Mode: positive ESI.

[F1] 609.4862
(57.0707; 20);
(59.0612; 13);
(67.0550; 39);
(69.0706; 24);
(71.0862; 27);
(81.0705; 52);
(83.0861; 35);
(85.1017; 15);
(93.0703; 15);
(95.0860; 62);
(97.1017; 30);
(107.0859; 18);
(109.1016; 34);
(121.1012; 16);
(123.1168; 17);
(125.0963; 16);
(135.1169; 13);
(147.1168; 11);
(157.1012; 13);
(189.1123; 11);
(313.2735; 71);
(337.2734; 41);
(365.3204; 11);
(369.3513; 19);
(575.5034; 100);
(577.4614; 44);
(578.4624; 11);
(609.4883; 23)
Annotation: Ion formula probably C40H65O4+. tR 10.5 min.
Peaks: 609.4883 precursor | 577.4614 C39H61O3+ (loss of CH4O) | 369.3513 C27H45+ | 365.3204 C27H41+ | 337.2734 C21H37O3+ | 313.2735 C19H37O3+ | 189.1123 C9H17O4+ | 157.1012 C12H13+ | 147.1168 C11H15+ | 135.1169 C10H15+ | 125.0963 C8H13O+ | 123.1168 C9H15+ | 121.1012 C9H13+ | 109.1016 C8H13+ | 107.0859 C8H11+ | 97.1017 C7H13+ | 95.0860 C7H11+ | 93.0703 C7H9+ | 85.1017 C6H13+ | 83.0861 C6H11+ | 81.0705 C6H9+ | 71.0862 C5H11+ | 69.0706 C5H9+ | 67.0550 C5H7+ | 57.0707 C4H9+

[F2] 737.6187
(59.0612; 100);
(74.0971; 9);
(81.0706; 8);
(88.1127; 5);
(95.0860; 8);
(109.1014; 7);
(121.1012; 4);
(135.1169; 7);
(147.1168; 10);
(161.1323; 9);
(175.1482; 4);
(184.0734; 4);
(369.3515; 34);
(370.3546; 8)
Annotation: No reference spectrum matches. No formula scored well. By mass alone: 161.1323 C12H17+, 147.1168 C11H15+, 135.1169 C10H15+, 109.1014 C8H13+, 95.0860 C7H11+, 81.0706 C6H9+, 74.0971 C4H12N+, 59.0612 C2H7N2+. tR 10.5 min.

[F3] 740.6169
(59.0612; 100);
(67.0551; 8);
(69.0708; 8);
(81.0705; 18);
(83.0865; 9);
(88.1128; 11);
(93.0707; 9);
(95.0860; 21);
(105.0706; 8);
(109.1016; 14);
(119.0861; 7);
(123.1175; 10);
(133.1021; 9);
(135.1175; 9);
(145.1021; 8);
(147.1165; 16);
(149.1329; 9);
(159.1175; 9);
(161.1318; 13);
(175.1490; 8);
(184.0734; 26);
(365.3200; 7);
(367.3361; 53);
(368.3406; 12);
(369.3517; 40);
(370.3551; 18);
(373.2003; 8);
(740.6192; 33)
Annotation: Ion formula probably C47H82NO5+. tR 10.5 min.
Peaks: 740.6192 precursor | 373.2003 C22H29O5+ | 369.3517 C27H45+ | 367.3361 C27H43+ | 365.3200 C27H41+ | 175.1490 C13H19+ | 159.1175 C12H15+ | 149.1329 C11H17+ | 147.1165 C11H15+ | 145.1021 C11H13+ | 135.1175 C10H15+ | 133.1021 C10H13+ | 123.1175 C9H15+ | 119.0861 C9H11+ | 109.1016 C8H13+ | 105.0706 C8H9+ | 95.0860 C7H11+ | 93.0707 C7H9+ | 83.0865 C6H11+ | 81.0705 C6H9+ | 69.0708 C5H9+ | 67.0551 C5H7+
Structure candidates for C47H78O5 [M+NH4]+, most likely first: CCCCCC(O)C=CC1C(O)CC(O)C1CC=CCCCC(=O)OC1CCC2(C)C(=CCC3C2CCC2(C)C(C(C)CCCC(C)C)CCC32)C1, p=0.16 | none of these, p=0.84

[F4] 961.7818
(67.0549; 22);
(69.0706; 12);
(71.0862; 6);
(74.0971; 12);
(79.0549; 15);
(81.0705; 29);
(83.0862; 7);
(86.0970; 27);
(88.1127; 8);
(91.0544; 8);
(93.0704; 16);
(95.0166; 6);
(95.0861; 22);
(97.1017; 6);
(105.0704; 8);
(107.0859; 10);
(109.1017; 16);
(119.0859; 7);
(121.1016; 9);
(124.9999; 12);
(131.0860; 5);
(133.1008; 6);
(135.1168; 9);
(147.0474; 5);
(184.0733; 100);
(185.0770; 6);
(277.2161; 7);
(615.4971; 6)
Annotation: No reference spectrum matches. No formula scored well. By mass alone: 135.1168 C10H15+, 133.1008 C10H13+, 131.0860 C10H11+, 121.1016 C9H13+, 119.0859 C9H11+, 109.1017 C8H13+, 107.0859 C8H11+, 105.0704 C8H9+, 97.1017 C7H13+, 95.0861 C7H11+, 93.0704 C7H9+, 91.0544 C7H7+, 88.1127 C5H14N+, 86.0970 C5H12N+, 83.0862 C6H11+, 81.0705 C6H9+, 79.0549 C6H7+, 74.0971 C4H12N+, 71.0862 C5H11+, 69.0706 C5H9+, 67.0549 C5H7+. tR 10.5 min.

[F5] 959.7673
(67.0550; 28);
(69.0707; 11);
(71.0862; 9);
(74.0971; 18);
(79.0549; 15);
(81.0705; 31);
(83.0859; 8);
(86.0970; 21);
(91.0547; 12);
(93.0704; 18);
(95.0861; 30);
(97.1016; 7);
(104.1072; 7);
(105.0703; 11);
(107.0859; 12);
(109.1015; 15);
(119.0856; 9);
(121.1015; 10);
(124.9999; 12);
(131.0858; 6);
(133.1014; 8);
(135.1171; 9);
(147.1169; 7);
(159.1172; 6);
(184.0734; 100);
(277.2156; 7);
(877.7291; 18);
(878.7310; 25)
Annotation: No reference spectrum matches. No formula scored well. By mass alone: 159.1172 C12H15+, 147.1169 C11H15+, 135.1171 C10H15+, 133.1014 C10H13+, 131.0858 C10H11+, 121.1015 C9H13+, 119.0856 C9H11+, 109.1015 C8H13+, 107.0859 C8H11+, 105.0703 C8H9+, 104.1072 C5H14NO+, 97.1016 C7H13+, 95.0861 C7H11+, 93.0704 C7H9+, 91.0547 C7H7+, 86.0970 C5H12N+, 83.0859 C6H11+, 81.0705 C6H9+, 79.0549 C6H7+, 74.0971 C4H12N+, 71.0862 C5H11+, 69.0707 C5H9+, 67.0550 C5H7+. tR 10.6 min.

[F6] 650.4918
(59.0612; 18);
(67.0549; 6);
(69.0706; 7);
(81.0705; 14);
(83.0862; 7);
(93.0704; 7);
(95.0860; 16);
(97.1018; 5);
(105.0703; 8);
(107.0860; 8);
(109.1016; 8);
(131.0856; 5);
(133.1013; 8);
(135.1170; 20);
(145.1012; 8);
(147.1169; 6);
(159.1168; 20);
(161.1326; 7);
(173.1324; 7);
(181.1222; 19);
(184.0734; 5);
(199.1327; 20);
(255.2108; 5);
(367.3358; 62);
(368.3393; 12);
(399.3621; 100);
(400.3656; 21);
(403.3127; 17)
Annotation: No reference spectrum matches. No formula scored well. By mass alone: 173.1324 C13H17+, 161.1326 C12H17+, 159.1168 C12H15+, 147.1169 C11H15+, 145.1012 C11H13+, 135.1170 C10H15+, 133.1013 C10H13+, 109.1016 C8H13+, 107.0860 C8H11+, 105.0703 C8H9+, 97.1018 C7H13+, 95.0860 C7H11+, 93.0704 C7H9+, 83.0862 C6H11+, 81.0705 C6H9+, 69.0706 C5H9+, 67.0549 C5H7+, 59.0612 C2H7N2+. tR 10.6 min.

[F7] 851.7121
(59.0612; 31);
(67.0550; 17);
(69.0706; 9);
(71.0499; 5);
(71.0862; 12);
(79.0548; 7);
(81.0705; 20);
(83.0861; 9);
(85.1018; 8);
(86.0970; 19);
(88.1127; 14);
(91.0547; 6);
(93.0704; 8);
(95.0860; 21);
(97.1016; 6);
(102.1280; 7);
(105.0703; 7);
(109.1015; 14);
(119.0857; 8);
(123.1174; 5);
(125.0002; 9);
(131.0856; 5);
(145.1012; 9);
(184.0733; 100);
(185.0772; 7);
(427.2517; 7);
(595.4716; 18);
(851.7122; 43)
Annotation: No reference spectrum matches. No formula scored well. By mass alone: 145.1012 C11H13+, 131.0856 C10H11+, 119.0857 C9H11+, 109.1015 C8H13+, 105.0703 C8H9+, 102.1280 C6H16N+, 97.1016 C7H13+, 95.0860 C7H11+, 93.0704 C7H9+, 91.0547 C7H7+, 88.1127 C5H14N+, 86.0970 C5H12N+, 85.1018 C6H13+, 83.0861 C6H11+, 81.0705 C6H9+, 79.0548 C6H7+, 71.0862 C5H11+, 69.0706 C5H9+, 67.0550 C5H7+, 59.0612 C2H7N2+. tR 10.6 min.

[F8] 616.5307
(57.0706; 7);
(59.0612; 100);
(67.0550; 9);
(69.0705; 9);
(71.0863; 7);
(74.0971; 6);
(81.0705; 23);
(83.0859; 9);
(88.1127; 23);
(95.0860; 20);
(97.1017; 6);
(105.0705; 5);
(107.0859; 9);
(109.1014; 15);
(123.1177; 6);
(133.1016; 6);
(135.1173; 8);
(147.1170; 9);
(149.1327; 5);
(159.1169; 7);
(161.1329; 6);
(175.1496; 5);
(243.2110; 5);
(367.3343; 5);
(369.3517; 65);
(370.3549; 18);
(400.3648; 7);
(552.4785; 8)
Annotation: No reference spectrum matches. No formula scored well. By mass alone: 161.1329 C12H17+, 159.1169 C12H15+, 149.1327 C11H17+, 147.1170 C11H15+, 135.1173 C10H15+, 133.1016 C10H13+, 123.1177 C9H15+, 109.1014 C8H13+, 107.0859 C8H11+, 97.1017 C7H13+, 95.0860 C7H11+, 88.1127 C5H14N+, 83.0859 C6H11+, 81.0705 C6H9+, 74.0971 C4H12N+, 71.0863 C5H11+, 69.0705 C5H9+, 67.0550 C5H7+, 59.0612 C2H7N2+, 57.0706 C4H9+. tR 10.6 min.

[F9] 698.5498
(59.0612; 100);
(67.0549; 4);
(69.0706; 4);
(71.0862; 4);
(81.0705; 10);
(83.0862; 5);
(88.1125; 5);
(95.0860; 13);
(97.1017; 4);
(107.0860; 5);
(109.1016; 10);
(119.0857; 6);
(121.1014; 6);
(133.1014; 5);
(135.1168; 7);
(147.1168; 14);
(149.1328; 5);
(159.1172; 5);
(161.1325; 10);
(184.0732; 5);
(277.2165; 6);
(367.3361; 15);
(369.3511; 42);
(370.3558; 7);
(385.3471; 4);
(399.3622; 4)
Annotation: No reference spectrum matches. No formula scored well. By mass alone: 161.1325 C12H17+, 159.1172 C12H15+, 149.1328 C11H17+, 147.1168 C11H15+, 135.1168 C10H15+, 133.1014 C10H13+, 121.1014 C9H13+, 119.0857 C9H11+, 109.1016 C8H13+, 107.0860 C8H11+, 95.0860 C7H11+, 83.0862 C6H11+, 81.0705 C6H9+, 59.0612 C2H7N2+. tR 10.7 min.

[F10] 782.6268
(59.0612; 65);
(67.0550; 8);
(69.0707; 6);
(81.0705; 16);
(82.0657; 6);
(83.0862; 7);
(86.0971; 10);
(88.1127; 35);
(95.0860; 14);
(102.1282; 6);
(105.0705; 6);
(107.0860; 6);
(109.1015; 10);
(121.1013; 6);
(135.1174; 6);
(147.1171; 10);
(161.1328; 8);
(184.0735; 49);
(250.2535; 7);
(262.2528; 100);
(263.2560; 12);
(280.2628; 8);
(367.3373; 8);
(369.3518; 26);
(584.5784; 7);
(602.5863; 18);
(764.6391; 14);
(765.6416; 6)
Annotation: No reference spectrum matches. No formula scored well. By mass alone: 161.1328 C12H17+, 147.1171 C11H15+, 135.1174 C10H15+, 121.1013 C9H13+, 109.1015 C8H13+, 107.0860 C8H11+, 105.0705 C8H9+, 102.1282 C6H16N+, 95.0860 C7H11+, 88.1127 C5H14N+, 86.0971 C5H12N+, 83.0862 C6H11+, 82.0657 C5H8N+, 81.0705 C6H9+, 69.0707 C5H9+, 67.0550 C5H7+, 59.0612 C2H7N2+. tR 10.7 min.

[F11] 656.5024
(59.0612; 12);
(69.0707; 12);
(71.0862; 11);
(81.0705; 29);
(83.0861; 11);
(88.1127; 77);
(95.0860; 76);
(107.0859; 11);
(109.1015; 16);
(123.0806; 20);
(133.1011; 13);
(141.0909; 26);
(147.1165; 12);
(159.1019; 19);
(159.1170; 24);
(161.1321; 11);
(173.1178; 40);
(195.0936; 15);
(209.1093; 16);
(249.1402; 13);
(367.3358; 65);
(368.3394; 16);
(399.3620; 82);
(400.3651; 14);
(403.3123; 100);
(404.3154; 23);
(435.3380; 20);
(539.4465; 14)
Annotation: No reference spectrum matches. No formula scored well. By mass alone: 161.1321 C12H17+, 159.1170 C12H15+, 147.1165 C11H15+, 133.1011 C10H13+, 109.1015 C8H13+, 107.0859 C8H11+, 95.0860 C7H11+, 88.1127 C5H14N+, 83.0861 C6H11+, 81.0705 C6H9+, 71.0862 C5H11+, 69.0707 C5H9+, 59.0612 C2H7N2+. tR 10.7 min.

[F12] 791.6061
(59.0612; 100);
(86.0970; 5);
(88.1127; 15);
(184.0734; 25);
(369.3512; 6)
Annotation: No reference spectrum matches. No formula scored well. By mass alone: 88.1127 C5H14N+, 86.0970 C5H12N+, 59.0612 C2H7N2+. tR 10.7 min.

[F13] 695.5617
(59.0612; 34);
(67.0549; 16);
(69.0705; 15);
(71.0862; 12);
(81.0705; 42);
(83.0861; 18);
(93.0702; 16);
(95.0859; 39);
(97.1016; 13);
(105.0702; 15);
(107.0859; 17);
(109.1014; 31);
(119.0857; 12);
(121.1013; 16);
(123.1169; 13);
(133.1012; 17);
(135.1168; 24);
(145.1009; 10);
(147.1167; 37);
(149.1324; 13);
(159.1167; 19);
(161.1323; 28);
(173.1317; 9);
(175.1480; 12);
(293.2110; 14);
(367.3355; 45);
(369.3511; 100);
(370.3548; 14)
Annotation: Ion formula probably C45H75O5+. tR 10.8 min.
Peaks: 369.3511 C27H45+ | 367.3355 C27H43+ | 293.2110 C18H29O3+ | 175.1480 C13H19+ | 161.1323 C12H17+ | 159.1167 C12H15+ | 149.1324 C11H17+ | 147.1167 C11H15+ | 145.1009 C11H13+ | 135.1168 C10H15+ | 133.1012 C10H13+ | 123.1169 C9H15+ | 121.1013 C9H13+ | 119.0857 C9H11+ | 109.1014 C8H13+ | 107.0859 C8H11+ | 105.0702 C8H9+ | 97.1016 C7H13+ | 95.0859 C7H11+ | 93.0702 C7H9+ | 83.0861 C6H11+ | 81.0705 C6H9+ | 71.0862 C5H11+ | 69.0705 C5H9+ | 67.0549 C5H7+

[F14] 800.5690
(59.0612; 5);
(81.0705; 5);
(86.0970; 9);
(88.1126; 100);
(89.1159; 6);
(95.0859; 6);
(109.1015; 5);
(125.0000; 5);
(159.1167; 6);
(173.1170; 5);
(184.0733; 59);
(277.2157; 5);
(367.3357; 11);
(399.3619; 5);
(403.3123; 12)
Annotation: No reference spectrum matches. No formula scored well. By mass alone: 159.1167 C12H15+, 109.1015 C8H13+, 95.0859 C7H11+, 88.1126 C5H14N+, 86.0970 C5H12N+, 81.0705 C6H9+, 59.0612 C2H7N2+. tR 10.9 min.

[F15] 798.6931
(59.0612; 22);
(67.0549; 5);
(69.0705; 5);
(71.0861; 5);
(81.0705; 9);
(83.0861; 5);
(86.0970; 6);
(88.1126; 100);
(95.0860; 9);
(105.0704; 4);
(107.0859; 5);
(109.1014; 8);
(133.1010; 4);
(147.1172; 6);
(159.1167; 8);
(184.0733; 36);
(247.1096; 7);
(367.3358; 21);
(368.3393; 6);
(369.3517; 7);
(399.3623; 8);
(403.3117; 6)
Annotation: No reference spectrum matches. No formula scored well. By mass alone: 159.1167 C12H15+, 147.1172 C11H15+, 109.1014 C8H13+, 95.0860 C7H11+, 88.1126 C5H14N+, 86.0970 C5H12N+, 81.0705 C6H9+, 69.0705 C5H9+, 67.0549 C5H7+, 59.0612 C2H7N2+. tR 11.0 min.

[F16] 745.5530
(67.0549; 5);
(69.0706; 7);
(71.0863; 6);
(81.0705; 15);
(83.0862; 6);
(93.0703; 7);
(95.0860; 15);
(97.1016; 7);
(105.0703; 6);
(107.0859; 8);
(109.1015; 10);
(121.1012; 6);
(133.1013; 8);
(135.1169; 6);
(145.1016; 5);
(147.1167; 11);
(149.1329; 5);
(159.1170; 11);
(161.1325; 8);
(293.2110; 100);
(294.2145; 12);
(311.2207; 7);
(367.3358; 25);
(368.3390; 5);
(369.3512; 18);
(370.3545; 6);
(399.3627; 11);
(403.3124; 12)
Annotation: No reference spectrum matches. No formula scored well. By mass alone: 161.1325 C12H17+, 159.1170 C12H15+, 147.1167 C11H15+, 135.1169 C10H15+, 133.1013 C10H13+, 121.1012 C9H13+, 109.1015 C8H13+, 107.0859 C8H11+, 105.0703 C8H9+, 97.1016 C7H13+, 95.0860 C7H11+, 93.0703 C7H9+, 83.0862 C6H11+, 81.0705 C6H9+, 71.0863 C5H11+, 69.0706 C5H9+, 67.0549 C5H7+. tR 11.2 min.

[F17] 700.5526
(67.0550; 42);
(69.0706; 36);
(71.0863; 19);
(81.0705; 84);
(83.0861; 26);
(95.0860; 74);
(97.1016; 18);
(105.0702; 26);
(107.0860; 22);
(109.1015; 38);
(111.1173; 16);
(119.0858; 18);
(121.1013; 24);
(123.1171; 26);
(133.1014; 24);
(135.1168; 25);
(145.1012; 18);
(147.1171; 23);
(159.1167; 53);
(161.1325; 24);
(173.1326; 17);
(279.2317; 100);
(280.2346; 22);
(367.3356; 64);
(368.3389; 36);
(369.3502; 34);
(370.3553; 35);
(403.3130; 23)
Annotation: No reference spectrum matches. No formula scored well. By mass alone: 173.1326 C13H17+, 161.1325 C12H17+, 159.1167 C12H15+, 147.1171 C11H15+, 145.1012 C11H13+, 135.1168 C10H15+, 133.1014 C10H13+, 123.1171 C9H15+, 121.1013 C9H13+, 119.0858 C9H11+, 111.1173 C8H15+, 109.1015 C8H13+, 107.0860 C8H11+, 105.0702 C8H9+, 97.1016 C7H13+, 95.0860 C7H11+, 83.0861 C6H11+, 81.0705 C6H9+, 71.0863 C5H11+, 69.0706 C5H9+, 67.0550 C5H7+. tR 11.2 min.

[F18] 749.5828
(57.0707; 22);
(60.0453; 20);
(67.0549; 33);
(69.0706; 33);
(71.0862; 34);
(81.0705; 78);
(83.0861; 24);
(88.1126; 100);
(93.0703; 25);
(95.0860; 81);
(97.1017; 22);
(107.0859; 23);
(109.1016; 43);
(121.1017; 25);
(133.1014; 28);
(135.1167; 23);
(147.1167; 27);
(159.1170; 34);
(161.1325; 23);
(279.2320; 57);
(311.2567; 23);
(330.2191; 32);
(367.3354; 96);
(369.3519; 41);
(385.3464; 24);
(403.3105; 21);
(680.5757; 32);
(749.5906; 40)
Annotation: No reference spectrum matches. No formula scored well. By mass alone: 161.1325 C12H17+, 159.1170 C12H15+, 147.1167 C11H15+, 135.1167 C10H15+, 133.1014 C10H13+, 121.1017 C9H13+, 109.1016 C8H13+, 107.0859 C8H11+, 97.1017 C7H13+, 95.0860 C7H11+, 93.0703 C7H9+, 88.1126 C5H14N+, 83.0861 C6H11+, 81.0705 C6H9+, 71.0862 C5H11+, 69.0706 C5H9+, 67.0549 C5H7+, 60.0453 C2H6NO+, 57.0707 C4H9+. tR 11.2 min.

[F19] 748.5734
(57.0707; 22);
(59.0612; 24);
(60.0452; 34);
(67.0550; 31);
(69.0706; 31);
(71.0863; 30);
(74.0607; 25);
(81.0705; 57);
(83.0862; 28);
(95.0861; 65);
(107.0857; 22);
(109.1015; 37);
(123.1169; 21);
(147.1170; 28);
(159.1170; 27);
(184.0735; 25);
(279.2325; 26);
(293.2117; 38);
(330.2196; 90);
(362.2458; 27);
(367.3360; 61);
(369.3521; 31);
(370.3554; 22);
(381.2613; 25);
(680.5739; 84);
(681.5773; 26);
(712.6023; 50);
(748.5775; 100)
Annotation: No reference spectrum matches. No formula scored well. Mass differences fit HCl to 712.6023. By mass alone: 159.1170 C12H15+, 147.1170 C11H15+, 123.1169 C9H15+, 109.1015 C8H13+, 107.0857 C8H11+, 95.0861 C7H11+, 83.0862 C6H11+, 81.0705 C6H9+, 74.0607 C3H8NO+, 71.0863 C5H11+, 69.0706 C5H9+, 67.0550 C5H7+, 60.0452 C2H6NO+, 59.0612 C2H7N2+, 57.0707 C4H9+. tR 11.3 min.

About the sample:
Organism: Homo sapiens
Material: plasma
Extract: chloroform/methanol (2:1)
Dataset: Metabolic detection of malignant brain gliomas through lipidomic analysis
Keywords: Malignant brain gliomas, Lipidomics
